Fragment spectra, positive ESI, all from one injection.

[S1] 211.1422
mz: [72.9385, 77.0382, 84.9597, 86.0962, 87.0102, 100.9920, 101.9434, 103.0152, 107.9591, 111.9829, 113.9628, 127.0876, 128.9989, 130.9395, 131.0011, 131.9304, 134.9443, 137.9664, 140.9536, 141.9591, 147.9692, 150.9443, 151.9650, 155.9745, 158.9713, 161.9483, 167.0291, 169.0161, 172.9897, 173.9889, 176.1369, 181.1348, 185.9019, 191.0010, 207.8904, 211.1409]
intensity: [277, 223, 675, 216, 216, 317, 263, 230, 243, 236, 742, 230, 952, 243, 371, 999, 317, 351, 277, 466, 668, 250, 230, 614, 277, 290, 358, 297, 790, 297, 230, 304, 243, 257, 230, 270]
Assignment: Small ions: 86.0962 C5H12N+, 77.0382 C6H5+. No formula scored well. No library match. Retention time: 13.6 min.

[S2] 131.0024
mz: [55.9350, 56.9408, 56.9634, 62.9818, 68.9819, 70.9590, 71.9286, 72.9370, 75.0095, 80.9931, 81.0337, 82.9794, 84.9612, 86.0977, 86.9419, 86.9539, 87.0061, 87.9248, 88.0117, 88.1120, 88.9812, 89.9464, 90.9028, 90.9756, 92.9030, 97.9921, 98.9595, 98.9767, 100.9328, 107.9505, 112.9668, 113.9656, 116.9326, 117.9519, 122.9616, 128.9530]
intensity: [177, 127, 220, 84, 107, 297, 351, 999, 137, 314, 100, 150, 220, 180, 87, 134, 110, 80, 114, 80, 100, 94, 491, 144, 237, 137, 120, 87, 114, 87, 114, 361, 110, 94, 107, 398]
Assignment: Precursor loses C2H6O to 84.9612, C3H9N to 71.9286. No formula scored well. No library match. Retention time: 13.6 min.

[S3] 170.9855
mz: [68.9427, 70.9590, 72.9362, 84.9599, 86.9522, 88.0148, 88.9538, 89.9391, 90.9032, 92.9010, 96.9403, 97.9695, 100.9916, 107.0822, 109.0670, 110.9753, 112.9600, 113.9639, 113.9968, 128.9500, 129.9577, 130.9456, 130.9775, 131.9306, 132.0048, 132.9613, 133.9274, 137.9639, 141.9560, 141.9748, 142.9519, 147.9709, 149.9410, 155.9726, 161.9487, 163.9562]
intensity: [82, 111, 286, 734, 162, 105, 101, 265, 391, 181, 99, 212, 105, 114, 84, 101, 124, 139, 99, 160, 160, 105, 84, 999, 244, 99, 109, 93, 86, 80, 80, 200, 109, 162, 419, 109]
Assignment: Likely inorganic or metal-containing ion. Retention time: 13.6 min.

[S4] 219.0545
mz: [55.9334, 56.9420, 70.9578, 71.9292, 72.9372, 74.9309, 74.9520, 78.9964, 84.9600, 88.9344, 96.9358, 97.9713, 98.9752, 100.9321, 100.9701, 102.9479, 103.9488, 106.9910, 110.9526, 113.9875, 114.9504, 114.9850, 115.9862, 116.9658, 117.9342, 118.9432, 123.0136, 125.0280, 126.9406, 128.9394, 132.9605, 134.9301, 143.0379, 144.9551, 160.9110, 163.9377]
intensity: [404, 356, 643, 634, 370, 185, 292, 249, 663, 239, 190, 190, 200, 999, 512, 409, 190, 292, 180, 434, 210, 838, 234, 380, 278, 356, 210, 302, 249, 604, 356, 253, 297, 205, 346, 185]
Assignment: No formula scored well. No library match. Retention time: 13.7 min.

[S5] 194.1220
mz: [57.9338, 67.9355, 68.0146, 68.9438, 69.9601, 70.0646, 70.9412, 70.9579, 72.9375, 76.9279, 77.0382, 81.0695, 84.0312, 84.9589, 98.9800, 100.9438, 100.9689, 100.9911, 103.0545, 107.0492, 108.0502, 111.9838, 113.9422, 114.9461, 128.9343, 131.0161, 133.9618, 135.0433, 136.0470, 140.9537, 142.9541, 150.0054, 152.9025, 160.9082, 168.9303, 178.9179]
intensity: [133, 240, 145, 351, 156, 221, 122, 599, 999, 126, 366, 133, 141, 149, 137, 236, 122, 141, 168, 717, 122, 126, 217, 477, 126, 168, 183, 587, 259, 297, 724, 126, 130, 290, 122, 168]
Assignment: No formula scored well. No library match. Retention time: 13.7 min.

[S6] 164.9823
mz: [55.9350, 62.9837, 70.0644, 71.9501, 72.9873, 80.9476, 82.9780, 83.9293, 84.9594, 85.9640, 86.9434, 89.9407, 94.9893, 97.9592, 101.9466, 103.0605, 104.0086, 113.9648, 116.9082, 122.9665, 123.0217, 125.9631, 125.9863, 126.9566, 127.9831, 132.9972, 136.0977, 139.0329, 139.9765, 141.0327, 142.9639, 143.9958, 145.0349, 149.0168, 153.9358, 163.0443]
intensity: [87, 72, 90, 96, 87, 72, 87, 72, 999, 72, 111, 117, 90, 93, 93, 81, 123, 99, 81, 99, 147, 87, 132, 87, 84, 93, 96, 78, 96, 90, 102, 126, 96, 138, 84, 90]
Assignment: No formula scored well. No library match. Retention time: 13.7 min.

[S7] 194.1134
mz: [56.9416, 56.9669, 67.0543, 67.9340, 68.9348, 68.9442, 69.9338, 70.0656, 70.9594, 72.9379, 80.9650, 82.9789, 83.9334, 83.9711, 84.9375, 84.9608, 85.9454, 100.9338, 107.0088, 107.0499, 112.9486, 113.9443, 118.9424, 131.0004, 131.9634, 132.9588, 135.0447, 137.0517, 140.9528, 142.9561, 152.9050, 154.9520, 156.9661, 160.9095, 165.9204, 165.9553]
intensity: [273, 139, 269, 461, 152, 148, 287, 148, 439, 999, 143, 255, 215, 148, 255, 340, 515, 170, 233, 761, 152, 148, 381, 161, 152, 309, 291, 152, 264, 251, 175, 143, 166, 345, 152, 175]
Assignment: Small ions: 67.0543 C5H7+. No formula scored well. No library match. Retention time: 13.8 min.

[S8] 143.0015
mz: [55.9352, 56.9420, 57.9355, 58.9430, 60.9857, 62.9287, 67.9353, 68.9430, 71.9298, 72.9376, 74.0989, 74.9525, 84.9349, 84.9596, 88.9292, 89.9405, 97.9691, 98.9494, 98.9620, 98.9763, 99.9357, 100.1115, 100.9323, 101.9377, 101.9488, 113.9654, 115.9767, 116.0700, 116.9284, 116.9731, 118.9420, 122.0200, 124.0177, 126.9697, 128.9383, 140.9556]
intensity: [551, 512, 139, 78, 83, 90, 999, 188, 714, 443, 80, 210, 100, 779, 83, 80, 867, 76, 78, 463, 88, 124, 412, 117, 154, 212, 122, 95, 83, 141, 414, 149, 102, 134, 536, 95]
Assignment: No formula scored well. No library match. Retention time: 13.8 min.

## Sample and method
Sample origin: Penicillium camemberti
Acquired on: impact
Medium: cheese curd agar
Treatment: monoculture (no partner)
Strain: SAM3
Study: Fungi IKproject pooledbiologicalreplicates MS2
